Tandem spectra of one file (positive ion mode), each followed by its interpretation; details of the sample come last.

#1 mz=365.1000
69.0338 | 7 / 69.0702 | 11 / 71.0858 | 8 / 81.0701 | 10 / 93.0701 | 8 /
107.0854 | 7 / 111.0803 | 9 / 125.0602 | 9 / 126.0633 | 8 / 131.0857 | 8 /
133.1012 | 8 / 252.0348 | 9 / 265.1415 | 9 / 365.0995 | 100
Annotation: Ion formula probably C19H18NaO6+. A better scan would help confirm this. Estimated probability 0.75. Retention time: 327 s.
Annotated peaks: m/z 69.0338 C4H5O+; m/z 69.0702 C5H9+; m/z 71.0858 C5H11+; m/z 81.0701 C6H9+; m/z 93.0701 C7H9+; m/z 107.0854 C8H11+; m/z 111.0803 C7H11O+; m/z 125.0602 C7H9O2+; m/z 131.0857 C10H11+; m/z 133.1012 C10H13+; m/z 365.0995 C19H18NaO6+ precursor

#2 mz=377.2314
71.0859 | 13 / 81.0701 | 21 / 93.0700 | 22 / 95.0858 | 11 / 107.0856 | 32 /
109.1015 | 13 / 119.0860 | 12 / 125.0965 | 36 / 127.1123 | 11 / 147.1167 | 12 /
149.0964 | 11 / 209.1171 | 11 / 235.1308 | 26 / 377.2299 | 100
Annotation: Small ions: 149.0964 C10H13O+, 147.1167 C11H15+, 127.1123 C8H15O+, 125.0965 C8H13O+, 119.0860 C9H11+, 109.1015 C8H13+, 107.0856 C8H11+, 95.0858 C7H11+, 93.0700 C7H9+, 81.0701 C6H9+, 71.0859 C5H11+. Retention time: 333 s.

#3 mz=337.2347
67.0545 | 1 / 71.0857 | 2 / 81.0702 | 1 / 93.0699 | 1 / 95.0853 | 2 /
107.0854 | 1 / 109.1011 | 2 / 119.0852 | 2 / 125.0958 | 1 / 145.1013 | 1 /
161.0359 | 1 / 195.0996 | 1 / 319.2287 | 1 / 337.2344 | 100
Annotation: Ion formula probably C18H34NaO4+. Estimated probability 0.82. Retention time: 327 s.
Annotated peaks: m/z 67.0545 C5H7+; m/z 71.0857 C5H11+; m/z 81.0702 C6H9+; m/z 93.0699 C7H9+; m/z 95.0853 C7H11+; m/z 107.0854 C8H11+; m/z 109.1011 C8H13+; m/z 119.0852 C9H11+; m/z 125.0958 C8H13O+; m/z 145.1013 C11H13+; m/z 195.0996 C9H16NaO3+; m/z 337.2344 C18H34NaO4+ precursor

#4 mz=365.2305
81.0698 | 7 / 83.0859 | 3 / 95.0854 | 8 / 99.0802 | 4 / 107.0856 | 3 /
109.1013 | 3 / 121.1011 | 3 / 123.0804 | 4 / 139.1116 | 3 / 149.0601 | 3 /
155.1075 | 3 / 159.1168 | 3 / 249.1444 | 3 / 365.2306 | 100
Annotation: Candidate ion formulas, none certain: C21H33O5+ (score 0.64, explains 82%). If C21H33O5+: fragment formulas: 159.1168 C12H15+, 155.1075 C9H15O2+, 149.0601 C9H9O2+, 139.1116 C9H15O+, 123.0804 C8H11O+, 121.1011 C9H13+, 109.1013 C8H13+, 107.0856 C8H11+, 99.0802 C6H11O+, 95.0854 C7H11+, 83.0859 C6H11+, 81.0698 C6H9+. Retention time: 327 s.

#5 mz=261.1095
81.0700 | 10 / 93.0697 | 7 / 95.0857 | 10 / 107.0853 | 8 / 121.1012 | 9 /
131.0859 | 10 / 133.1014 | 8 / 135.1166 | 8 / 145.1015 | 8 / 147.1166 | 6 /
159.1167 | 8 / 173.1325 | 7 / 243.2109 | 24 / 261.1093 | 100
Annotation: Likely formula C13H18O4 ([M+Na]+, ion C13H18NaO4+). Estimated probability 0.76. Retention time: 328 s.
Annotated peaks: m/z 81.0700 C6H9+; m/z 93.0697 C7H9+; m/z 95.0857 C7H11+; m/z 107.0853 C8H11+; m/z 121.1012 C9H13+; m/z 131.0859 C10H11+; m/z 133.1014 C10H13+; m/z 135.1166 C10H15+; m/z 145.1015 C11H13+; m/z 147.1166 C11H15+; m/z 159.1167 C12H15+; m/z 261.1093 C13H18NaO4+ precursor

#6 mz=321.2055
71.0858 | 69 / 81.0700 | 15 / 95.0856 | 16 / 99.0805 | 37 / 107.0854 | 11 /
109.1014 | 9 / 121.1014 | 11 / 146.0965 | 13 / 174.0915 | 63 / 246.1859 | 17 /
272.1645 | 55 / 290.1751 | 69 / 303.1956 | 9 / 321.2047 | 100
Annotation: Ion formula probably C19H29O4+. Retention time: 332 s.

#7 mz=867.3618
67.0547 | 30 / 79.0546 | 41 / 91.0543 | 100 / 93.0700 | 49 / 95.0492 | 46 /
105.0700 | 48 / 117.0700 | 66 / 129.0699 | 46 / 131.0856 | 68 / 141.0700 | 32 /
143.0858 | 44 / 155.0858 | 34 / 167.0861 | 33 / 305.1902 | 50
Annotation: Small ions: 155.0858 C12H11+, 143.0858 C11H11+, 141.0700 C11H9+, 131.0856 C10H11+, 129.0699 C10H9+, 117.0700 C9H9+, 105.0700 C8H9+, 95.0492 C6H7O+, 93.0700 C7H9+, 91.0543 C7H7+, 79.0546 C6H7+, 67.0547 C5H7+. Possible markers: 91.0543 (benzyl or tropylium). Retention time: 334 s.

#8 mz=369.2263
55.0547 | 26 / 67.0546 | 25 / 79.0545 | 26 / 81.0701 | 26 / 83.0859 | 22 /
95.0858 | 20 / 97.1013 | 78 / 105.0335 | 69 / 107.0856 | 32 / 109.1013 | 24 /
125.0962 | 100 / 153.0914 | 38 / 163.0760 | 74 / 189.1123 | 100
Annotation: Candidate ion formulas, none certain: C20H33O6+ (score 0.80, explains 96%). If C20H33O6+: fragments: 189.1123 C9H17O4+, 163.0760 C10H11O2+, 153.0914 C9H13O2+, 125.0962 C8H13O+, 109.1013 C8H13+, 107.0856 C8H11+, 105.0335 C7H5O+, 97.1013 C7H13+, 95.0858 C7H11+, 83.0859 C6H11+, 81.0701 C6H9+, 79.0545 C6H7+, 67.0546 C5H7+, 55.0547 C4H7+. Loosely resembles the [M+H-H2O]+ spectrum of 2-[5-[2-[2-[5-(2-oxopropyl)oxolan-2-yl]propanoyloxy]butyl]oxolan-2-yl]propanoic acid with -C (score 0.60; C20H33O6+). Retention time: 328 s.

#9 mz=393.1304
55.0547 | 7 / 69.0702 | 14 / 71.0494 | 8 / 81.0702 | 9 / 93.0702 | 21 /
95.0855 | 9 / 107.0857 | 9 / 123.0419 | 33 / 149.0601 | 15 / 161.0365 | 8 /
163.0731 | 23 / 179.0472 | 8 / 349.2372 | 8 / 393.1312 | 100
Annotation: Ion formula probably C21H22NaO6+. Estimated probability 0.59. Retention time: 332 s.
Annotated peaks: m/z 55.0547 C4H7+; m/z 69.0702 C5H9+; m/z 71.0494 C4H7O+; m/z 81.0702 C6H9+; m/z 93.0702 C7H9+; m/z 95.0855 C7H11+; m/z 107.0857 C8H11+; m/z 123.0419 C5H8NaO2+; m/z 149.0601 C9H9O2+; m/z 163.0731 C8H12NaO2+; m/z 179.0472 C11H8NaO+; m/z 393.1312 C21H22NaO6+ precursor

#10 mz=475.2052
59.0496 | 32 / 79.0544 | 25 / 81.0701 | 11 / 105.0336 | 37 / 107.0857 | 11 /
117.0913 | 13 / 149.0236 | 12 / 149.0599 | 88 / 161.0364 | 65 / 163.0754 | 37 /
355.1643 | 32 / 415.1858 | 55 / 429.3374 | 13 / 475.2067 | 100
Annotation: Mass differences fit C2H4O2 to 415.1858. Small ions: 117.0913 C6H13O2+, 107.0857 C8H11+, 81.0701 C6H9+, 79.0544 C6H7+, 59.0496 C3H7O+. Retention time: 326 s.

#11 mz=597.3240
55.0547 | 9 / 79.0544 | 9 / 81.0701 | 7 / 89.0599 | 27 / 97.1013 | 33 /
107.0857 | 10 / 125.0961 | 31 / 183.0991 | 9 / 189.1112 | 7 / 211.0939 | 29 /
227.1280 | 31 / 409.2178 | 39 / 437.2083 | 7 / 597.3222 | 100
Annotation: Ion formula probably C29H50NaO11+. A better scan would help confirm this. Estimated probability 0.83. Retention time: 329 s.
Annotated peaks: m/z 55.0547 C4H7+; m/z 79.0544 C6H7+; m/z 81.0701 C6H9+; m/z 89.0599 C4H9O2+; m/z 97.1013 C7H13+; m/z 107.0857 C8H11+; m/z 125.0961 C8H13O+; m/z 183.0991 C8H16NaO3+; m/z 211.0939 C9H16NaO4+; m/z 227.1280 C12H19O4+; m/z 597.3222 C29H50NaO11+ precursor

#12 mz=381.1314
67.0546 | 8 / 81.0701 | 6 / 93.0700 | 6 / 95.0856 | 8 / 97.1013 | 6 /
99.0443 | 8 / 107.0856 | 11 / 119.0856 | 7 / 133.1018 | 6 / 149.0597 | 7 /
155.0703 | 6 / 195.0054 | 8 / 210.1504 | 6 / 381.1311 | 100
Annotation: Ion formula probably C20H22NaO6+. Estimated probability 0.80. Retention time: 332 s.
Annotated peaks: m/z 67.0546 C5H7+; m/z 81.0701 C6H9+; m/z 93.0700 C7H9+; m/z 95.0856 C7H11+; m/z 97.1013 C7H13+; m/z 99.0443 C5H7O2+; m/z 107.0856 C8H11+; m/z 119.0856 C9H11+; m/z 133.1018 C10H13+; m/z 149.0597 C9H9O2+; m/z 155.0703 C8H11O3+; m/z 381.1311 C20H22NaO6+ precursor

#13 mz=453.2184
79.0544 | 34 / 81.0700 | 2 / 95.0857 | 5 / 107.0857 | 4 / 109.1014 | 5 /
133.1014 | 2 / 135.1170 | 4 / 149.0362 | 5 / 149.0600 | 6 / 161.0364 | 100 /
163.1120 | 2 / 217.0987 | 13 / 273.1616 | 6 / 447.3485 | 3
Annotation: Small ions: 109.1014 C8H13+, 95.0857 C7H11+, 79.0544 C6H7+. Candidate ion formulas, none certain: C27H34O4P+ (score 0.29, explains 94%). Retention time: 327 s.

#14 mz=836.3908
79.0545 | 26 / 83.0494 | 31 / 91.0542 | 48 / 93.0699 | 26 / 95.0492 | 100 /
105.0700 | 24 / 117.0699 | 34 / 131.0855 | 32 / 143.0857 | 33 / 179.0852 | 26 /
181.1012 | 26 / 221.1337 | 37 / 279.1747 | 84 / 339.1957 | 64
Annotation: Small ions: 143.0857 C11H11+, 131.0855 C10H11+, 117.0699 C9H9+, 105.0700 C8H9+, 95.0492 C6H7O+, 93.0699 C7H9+, 91.0542 C7H7+, 83.0494 C5H7O+, 79.0545 C6H7+. Possible markers: 91.0542 (benzyl or tropylium). Retention time: 326 s.

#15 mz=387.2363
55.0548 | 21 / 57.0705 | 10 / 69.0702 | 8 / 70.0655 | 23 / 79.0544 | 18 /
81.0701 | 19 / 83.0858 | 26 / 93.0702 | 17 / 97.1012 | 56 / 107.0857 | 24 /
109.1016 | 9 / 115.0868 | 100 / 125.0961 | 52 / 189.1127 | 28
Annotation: Small ions: 115.0868 C5H11N2O+, 109.1016 C8H13+, 107.0857 C8H11+, 97.1012 C7H13+, 93.0702 C7H9+, 83.0858 C6H11+, 81.0701 C6H9+, 79.0544 C6H7+, 70.0655 C4H8N+, 69.0702 C5H9+, 57.0705 C4H9+, 55.0548 C4H7+. Possible markers: 70.0655 (proline immonium). Retention time: 330 s.

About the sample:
Organism: Homo sapiens
MS platform: Q Exactive
Study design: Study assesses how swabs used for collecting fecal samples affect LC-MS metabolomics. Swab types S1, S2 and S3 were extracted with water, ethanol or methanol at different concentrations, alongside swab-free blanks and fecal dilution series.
Run details: material: feces; method: C18 RP-UHPLC Q Exactive positive; swab type: S2; extract: 50% methanol
Data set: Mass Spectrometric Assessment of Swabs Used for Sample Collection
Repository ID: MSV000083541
